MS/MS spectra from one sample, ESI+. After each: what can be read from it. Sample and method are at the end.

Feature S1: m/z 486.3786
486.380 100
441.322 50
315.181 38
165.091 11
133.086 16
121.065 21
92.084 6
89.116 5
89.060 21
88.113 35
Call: Best ion formula, uncertain: C27H52NO6+. Observed at 1.6 min.
Peak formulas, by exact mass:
- m/z 121.065 C8H9O+
- m/z 165.091 C10H13O2+
- m/z 315.181 C16H27O6+ loss of C11H25N
- m/z 441.322 C25H45O6+ loss of C2H7N
- m/z 486.380 precursor

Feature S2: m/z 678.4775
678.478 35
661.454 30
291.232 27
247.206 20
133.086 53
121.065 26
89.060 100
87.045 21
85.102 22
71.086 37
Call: [M+NH4]+ of C35H64O11; a weak lead is CC(C)CCCCCCc1ccc(OCCOCCOCCOCCOCCOCCOCCOCCOCCOCCO)cc1 or something close to it. Class: Phenol ethers. Observed at 1.6 min.
Chance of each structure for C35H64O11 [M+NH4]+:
- CCCCCCCCCc1ccc(OCCOCCOCCOCCOCCOCCOCCOCCOCCOCCO)cc1 (29%)
- CCCCCCC(C)(C)c1ccc(OCCOCCOCCOCCOCCOCCOCCOCCOCCOCCO)cc1 (14%)
- CC(C)C(C)CC(C)(C)c1ccc(OCCOCCOCCOCCOCCOCCOCCOCCOCCOCCO)cc1 (6%)
- CC(C)CCCCCCc1ccc(OCCOCCOCCOCCOCCOCCOCCOCCOCCOCCO)cc1 (3%)
- none of these (48%)
Peak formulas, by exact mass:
- m/z 71.086 C5H11+
- m/z 85.102 C6H13+
- m/z 87.045 C4H7O2+
- m/z 89.060 C4H9O2+
- m/z 121.065 C8H9O+
- m/z 133.086 C6H13O3+
- m/z 291.232 C19H31O2+
- m/z 661.454 C35H65O11+ loss of NH3
- m/z 678.478 precursor

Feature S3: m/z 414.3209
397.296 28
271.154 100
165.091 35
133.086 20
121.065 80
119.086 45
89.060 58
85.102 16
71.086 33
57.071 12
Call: Ion formula C23H44NO5+; adduct and structure open. Observed at 1.7 min.
Peak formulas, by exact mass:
- m/z 57.071 C4H9+
- m/z 71.086 C5H11+
- m/z 85.102 C6H13+
- m/z 119.086 C9H11+
- m/z 121.065 C8H9O+
- m/z 165.091 C10H13O2+
- m/z 397.296 C23H41O5+ loss of NH3

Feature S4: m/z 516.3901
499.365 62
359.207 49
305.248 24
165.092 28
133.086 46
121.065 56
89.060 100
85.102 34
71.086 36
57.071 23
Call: [M+NH4]+ of C28H50O7; a weak lead is CCCCCCCCCCc1ccc(OCCOCCOCCOCCOCCOCCO)cc1 or something close to it. Observed at 1.7 min.
Chance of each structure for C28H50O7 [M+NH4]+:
- CCCCCCCCCCc1ccc(OCCOCCOCCOCCOCCOCCO)cc1 (30%)
- CCCCCCCC(C)(C)c1ccc(OCCOCCOCCOCCOCCOCCO)cc1 (in silico) (3%)
- none of these (67%)
Peak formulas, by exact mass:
- m/z 57.071 C4H9+
- m/z 71.086 C5H11+
- m/z 85.102 C6H13+
- m/z 121.065 C8H9O+
- m/z 165.092 C10H13O2+
- m/z 499.365 C28H51O7+ loss of NH3

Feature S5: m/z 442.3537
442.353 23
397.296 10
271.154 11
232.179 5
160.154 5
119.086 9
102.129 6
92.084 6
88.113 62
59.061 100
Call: Ion formula C25H48NO5+; adduct and structure open. This scan alone may not settle the call. Much of the strong signal is not assigned to this ion. Observed at 1.8 min.

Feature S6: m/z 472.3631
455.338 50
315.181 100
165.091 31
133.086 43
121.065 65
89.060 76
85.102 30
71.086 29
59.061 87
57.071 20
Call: Likely formula C26H46O6 ([M+NH4]+, ion C26H50NO6+). Observed at 1.8 min.
Peak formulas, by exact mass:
- m/z 57.071 C4H9+
- m/z 71.086 C5H11+
- m/z 85.102 C6H13+
- m/z 121.065 C8H9O+
- m/z 165.091 C10H13O2+
- m/z 315.181 C16H27O6+ loss of C10H23N
- m/z 455.338 C26H47O6+ loss of NH3

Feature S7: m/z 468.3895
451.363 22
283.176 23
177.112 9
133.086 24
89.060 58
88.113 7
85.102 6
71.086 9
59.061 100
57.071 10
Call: Likely formula C24H50O7 ([M+NH4]+, ion C24H54NO7+). Class: Organooxygen compounds. Observed at 1.8 min.
Chance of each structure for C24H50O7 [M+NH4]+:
- Hexaethylene glycol monododecyl ether, CCCCCCCCCCCCOCCOCCOCCOCCOCCOCCO (18%)
- CCCCCCCCCCC(C)OCCOCCOCCOCCOCCOCCO (in silico) (5%)
- CC(C)CC(C)CC(CC(C)C)OCCOCCOCCOCCOCCOCCO (4%)
- none of these (73%)
Peak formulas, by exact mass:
- m/z 57.071 C4H9+
- m/z 71.086 C5H11+
- m/z 85.102 C6H13+
- m/z 283.176 C12H27O7+ loss of C12H27N
- m/z 451.363 C24H51O7+ loss of NH3

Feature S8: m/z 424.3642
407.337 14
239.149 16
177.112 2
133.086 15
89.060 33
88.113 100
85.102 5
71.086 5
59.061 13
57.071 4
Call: Best ion formula, uncertain: C22H50NO6+. Class: Organooxygen compounds. Observed at 1.8 min.
Peak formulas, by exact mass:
- m/z 57.071 C4H9+
- m/z 71.086 C5H11+
- m/z 85.102 C6H13+
- m/z 239.149 C10H23O6+ loss of C12H27N
- m/z 407.337 C22H47O6+ loss of NH3

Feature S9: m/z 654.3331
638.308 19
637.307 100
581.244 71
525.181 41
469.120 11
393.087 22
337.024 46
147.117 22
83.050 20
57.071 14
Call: Tentatively CC(C)(C)c1ccc(OP2(=O)OCC3(CO2)COP(=O)(Oc2ccc(C(C)(C)C)cc2C(C)(C)C)OC3)c(C(C)(C)C)c1 (C33H50O8P2, [M+NH4]+). Class: Organic phosphoric acids and derivatives. Observed at 2.0 min.
Chance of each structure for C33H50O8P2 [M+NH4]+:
- CC(C)(C)c1ccc(OP2(=O)OCC3(CO2)COP(=O)(Oc2ccc(C(C)(C)C)cc2C(C)(C)C)OC3)c(C(C)(C)C)c1 (65%)
- none of these (35%)
Peak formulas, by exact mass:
- m/z 57.071 C4H9+
- m/z 83.050 C5H7O+
- m/z 147.117 C11H15+
- m/z 337.024 C11H15O8P2+
- m/z 393.087 C15H23O8P2+
- m/z 469.120 C21H27O8P2+ loss of C12H27N
- m/z 525.181 C25H35O8P2+ loss of C8H19N
- m/z 581.244 C29H43O8P2+ loss of C4H11N
- m/z 637.307 C33H51O8P2+ loss of NH3

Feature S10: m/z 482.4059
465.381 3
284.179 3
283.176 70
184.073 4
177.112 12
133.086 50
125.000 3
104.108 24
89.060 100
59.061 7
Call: Best ion formula, uncertain: C25H56NO7+. Observed at 2.0 min.
Peak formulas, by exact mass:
- m/z 283.176 C12H27O7+ loss of C13H29N

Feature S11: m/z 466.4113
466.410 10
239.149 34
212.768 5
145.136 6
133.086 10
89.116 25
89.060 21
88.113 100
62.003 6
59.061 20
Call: Best ion formula, uncertain: C25H56NO6+. This scan alone may not settle the call. Observed at 2.1 min.
Peak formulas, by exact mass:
- m/z 239.149 C10H23O6+
- m/z 466.410 precursor

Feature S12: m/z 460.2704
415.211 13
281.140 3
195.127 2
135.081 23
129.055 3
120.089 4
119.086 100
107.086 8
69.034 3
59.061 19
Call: Ranked ion formulas (unconfirmed): C26H38NO6+, score 0.72. Assuming C26H38NO6+: fragments: 135.081 C9H11O+, 119.086 C9H11+, 107.086 C8H11+. Observed at 2.1 min.

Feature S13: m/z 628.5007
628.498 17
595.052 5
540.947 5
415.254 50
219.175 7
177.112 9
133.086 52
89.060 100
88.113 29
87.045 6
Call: Best ion formula, uncertain: C32H70NO10+. Observed at 2.2 min.
Peak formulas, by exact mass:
- m/z 87.045 C4H7O2+
- m/z 89.060 C4H9O2+
- m/z 133.086 C6H13O3+
- m/z 177.112 C8H17O4+
- m/z 219.175 C15H23O+
- m/z 415.254 C18H39O10+
- m/z 628.498 precursor

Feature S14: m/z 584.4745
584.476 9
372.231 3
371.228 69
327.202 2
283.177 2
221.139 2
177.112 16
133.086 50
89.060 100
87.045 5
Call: [M+NH4]+ of C30H62O9; a weak lead is CCCCCCCCCCCCCCOCCOCCOCCOCCOCCOCCOCCOCCO or something close to it. Class: Organooxygen compounds. Observed at 2.3 min.
Chance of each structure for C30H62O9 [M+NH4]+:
- CCCCCCCCCCCCCCOCCOCCOCCOCCOCCOCCOCCOCCO (59%)
- none of these (41%)
Peak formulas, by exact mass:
- m/z 87.045 C4H7O2+
- m/z 89.060 C4H9O2+
- m/z 133.086 C6H13O3+
- m/z 177.112 C8H17O4+
- m/z 371.228 C16H35O9+
- m/z 584.476 precursor

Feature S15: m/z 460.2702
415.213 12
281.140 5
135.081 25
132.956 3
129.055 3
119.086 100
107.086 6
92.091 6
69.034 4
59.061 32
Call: Neutral losses: C2H7N to 415.213. By mass alone: 135.081 C9H11O+, 119.086 C9H11+, 107.086 C8H11+, 59.061 C2H7N2+. Observed at 2.3 min.

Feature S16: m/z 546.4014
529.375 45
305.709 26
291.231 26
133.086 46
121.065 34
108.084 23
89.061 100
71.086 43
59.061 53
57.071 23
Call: By mass alone: 121.065 C8H9O+, 89.061 C4H9O2+, 71.086 C5H11+, 57.071 C4H9+. Observed at 2.3 min.

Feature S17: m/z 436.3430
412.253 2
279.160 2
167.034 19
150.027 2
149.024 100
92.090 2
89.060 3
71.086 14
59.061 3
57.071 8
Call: Likely formula C26H42O4 ([M+NH4]+, ion C26H46NO4+). Class: Benzene and substituted derivatives. Observed at 2.3 min.
Chance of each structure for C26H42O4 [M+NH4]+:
- Dinonyl phthalate, CCCCCCCCCOC(=O)c1ccccc1C(=O)OCCCCCCCCC (11%)
- Octyl decyl phthalate, CCCCCCCCCCOC(=O)c1ccccc1C(=O)OCCCCCCCC (5%)
- 1-O-heptyl 2-O-undecyl benzene-1,2-dicarboxylate, CCCCCCCCCCCOC(=O)c1ccccc1C(=O)OCCCCCCC (4%)
- bis(2-ethylheptyl) benzene-1,2-dicarboxylate, CCCCCC(CC)COC(=O)c1ccccc1C(=O)OCC(CC)CCCCC (3%)
- none of these (77%)
Peak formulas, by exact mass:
- m/z 57.071 C4H9+
- m/z 71.086 C5H11+
- m/z 149.024 C8H5O3+
- m/z 167.034 C8H7O4+

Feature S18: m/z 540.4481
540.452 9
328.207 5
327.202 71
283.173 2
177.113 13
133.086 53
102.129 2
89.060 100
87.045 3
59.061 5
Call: [M+NH4]+ of C28H58O8; a weak lead is CCCCCCCCCCCCCCOCCOCCOCCOCCOCCOCCOCCO or something close to it. Class: Organooxygen compounds. Observed at 2.3 min.
Chance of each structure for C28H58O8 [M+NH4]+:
- CCCCCCCCCCCCCCOCCOCCOCCOCCOCCOCCOCCO (61%)
- none of these (39%)
Peak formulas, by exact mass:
- m/z 327.202 C14H31O8+
- m/z 540.452 precursor

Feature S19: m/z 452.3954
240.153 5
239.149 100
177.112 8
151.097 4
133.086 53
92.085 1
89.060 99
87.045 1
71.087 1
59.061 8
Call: Likely CCCCCCCCCCCCCCOCCOCCOCCOCCOCCO or a close isomer (C24H50O6, [M+NH4]+). Class: Organooxygen compounds. Observed at 2.5 min.
Chance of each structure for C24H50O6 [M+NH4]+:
- CCCCCCCCCCCCCCOCCOCCOCCOCCOCCO (74%)
- none of these (26%)
Peak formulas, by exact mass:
- m/z 239.149 C10H23O6+

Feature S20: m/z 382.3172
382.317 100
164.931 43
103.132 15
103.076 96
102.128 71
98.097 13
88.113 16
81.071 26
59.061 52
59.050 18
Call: By mass alone: 103.076 C5H11O2+, 102.128 C6H16N+, 98.097 C6H12N+, 88.113 C5H14N+, 81.071 C6H9+. Observed at 2.5 min.

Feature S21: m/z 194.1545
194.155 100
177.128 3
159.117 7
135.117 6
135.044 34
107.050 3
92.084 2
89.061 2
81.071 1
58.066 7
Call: Likely formula C12H19NO ([M+H]+, ion C12H20NO+). Observed at 2.6 min.

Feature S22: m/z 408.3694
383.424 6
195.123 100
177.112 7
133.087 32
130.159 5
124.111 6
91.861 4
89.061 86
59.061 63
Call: Likely formula C22H46O5 ([M+NH4]+, ion C22H50NO5+). Class: Organooxygen compounds. Observed at 2.6 min.
Chance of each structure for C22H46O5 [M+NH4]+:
- 2-[2-[2-(2-tetradecoxyethoxy)ethoxy]ethoxy]ethanol, CCCCCCCCCCCCCCOCCOCCOCCOCCO (15%)
- CCCCCCCCCCCCC(C)OCCOCCOCCOCCO (in silico) (3%)
- none of these (82%)
Peak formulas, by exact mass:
- m/z 195.123 C8H19O5+

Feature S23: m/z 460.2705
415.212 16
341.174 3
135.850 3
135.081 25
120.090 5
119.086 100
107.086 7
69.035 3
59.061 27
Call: By mass alone: 135.081 C9H11O+, 119.086 C9H11+, 107.086 C8H11+. Observed at 2.6 min.

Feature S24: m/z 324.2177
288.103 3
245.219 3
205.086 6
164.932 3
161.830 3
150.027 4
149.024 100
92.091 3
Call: [M+NH4]+ of C18H26O4; a weak lead is 2-O-(3-methylbutyl) 1-O-pentyl benzene-1,2-dicarboxylate, CCCCCOC(=O)c1ccccc1C(=O)OCCC(C)C or something close to it. Class: Benzene and substituted derivatives. Observed at 2.6 min.
Peak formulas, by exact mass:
- m/z 149.024 C8H5O3+ loss of C10H25NO

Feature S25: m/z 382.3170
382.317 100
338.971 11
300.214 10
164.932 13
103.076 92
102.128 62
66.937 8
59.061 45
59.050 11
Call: By mass alone: 103.076 C5H11O2+, 102.128 C6H16N+, 59.050 C3H7O+. Observed at 2.7 min.

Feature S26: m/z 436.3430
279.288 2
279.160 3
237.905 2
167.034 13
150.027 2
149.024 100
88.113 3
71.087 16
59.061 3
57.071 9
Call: Likely formula C26H42O4 ([M+NH4]+, ion C26H46NO4+). Class: Benzene and substituted derivatives. Observed at 2.7 min.
Chance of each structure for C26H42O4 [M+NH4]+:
- Dinonyl phthalate, CCCCCCCCCOC(=O)c1ccccc1C(=O)OCCCCCCCCC (11%)
- Octyl decyl phthalate, CCCCCCCCCCOC(=O)c1ccccc1C(=O)OCCCCCCCC (5%)
- 1-O-heptyl 2-O-undecyl benzene-1,2-dicarboxylate, CCCCCCCCCCCOC(=O)c1ccccc1C(=O)OCCCCCCC (4%)
- bis(2-ethylheptyl) benzene-1,2-dicarboxylate, CCCCCC(CC)COC(=O)c1ccccc1C(=O)OCC(CC)CCCCC (3%)
- none of these (77%)
Peak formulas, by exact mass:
- m/z 57.071 C4H9+
- m/z 71.087 C5H11+
- m/z 149.024 C8H5O3+
- m/z 167.034 C8H7O4+

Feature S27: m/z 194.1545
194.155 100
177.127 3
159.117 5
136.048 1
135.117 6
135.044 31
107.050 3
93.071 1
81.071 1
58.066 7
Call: Likely formula C12H19NO ([M+H]+, ion C12H20NO+). Observed at 2.7 min.

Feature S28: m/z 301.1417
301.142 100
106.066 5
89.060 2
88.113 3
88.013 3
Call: Best ion formula, uncertain: C16H22NaO4+. Possibly formed in the source. Observed at 2.7 min.

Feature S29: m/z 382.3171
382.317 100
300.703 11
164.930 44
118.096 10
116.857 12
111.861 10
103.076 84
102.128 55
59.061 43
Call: By mass alone: 103.076 C5H11O2+, 102.128 C6H16N+. Observed at 2.8 min.

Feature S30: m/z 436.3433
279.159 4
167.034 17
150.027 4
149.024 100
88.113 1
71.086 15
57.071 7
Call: Likely formula C26H42O4 ([M+NH4]+, ion C26H46NO4+). Class: Benzene and substituted derivatives. Observed at 2.9 min.
Chance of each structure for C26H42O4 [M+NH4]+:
- Dinonyl phthalate, CCCCCCCCCOC(=O)c1ccccc1C(=O)OCCCCCCCCC (11%)
- Octyl decyl phthalate, CCCCCCCCCCOC(=O)c1ccccc1C(=O)OCCCCCCCC (5%)
- 1-O-heptyl 2-O-undecyl benzene-1,2-dicarboxylate, CCCCCCCCCCCOC(=O)c1ccccc1C(=O)OCCCCCCC (4%)
- bis(2-ethylheptyl) benzene-1,2-dicarboxylate, CCCCCC(CC)COC(=O)c1ccccc1C(=O)OCC(CC)CCCCC (3%)
- none of these (77%)
Peak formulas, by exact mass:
- m/z 57.071 C4H9+
- m/z 71.086 C5H11+
- m/z 149.024 C8H5O3+
- m/z 167.034 C8H7O4+

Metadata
Organism: Homo sapiens
This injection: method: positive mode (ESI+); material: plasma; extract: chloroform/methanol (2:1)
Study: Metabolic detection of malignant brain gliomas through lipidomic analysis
